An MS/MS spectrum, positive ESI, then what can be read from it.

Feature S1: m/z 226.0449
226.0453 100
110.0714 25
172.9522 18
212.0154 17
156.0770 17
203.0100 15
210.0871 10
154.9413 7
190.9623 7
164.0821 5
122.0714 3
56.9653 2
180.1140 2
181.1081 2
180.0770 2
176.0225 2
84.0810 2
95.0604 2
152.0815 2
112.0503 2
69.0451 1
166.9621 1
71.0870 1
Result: Low-mass fragments fit 122.0714 C6H8N3+, 112.0503 C4H6N3O+, 95.0604 C5H7N2+, 69.0451 C3H5N2+. RT 0.4 min.

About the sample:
Organism: Rattus norvegicus
Instrument: Q Exactive
Preparation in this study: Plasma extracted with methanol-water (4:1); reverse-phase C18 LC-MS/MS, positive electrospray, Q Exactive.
Treatment: control diet
Extract: methanol-water (4:1)
Time: day 60
Light cycle: normal light-dark
Method: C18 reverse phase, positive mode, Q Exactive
Strain: Sprague-Dawley
Material: blood plasma
Latitude and longitude as deposited: 40.10 N, 102.50 W
Title: ONR Primary - Rat - plasma
Tags: GNPS, ONR, sleep, metabolomics
Repository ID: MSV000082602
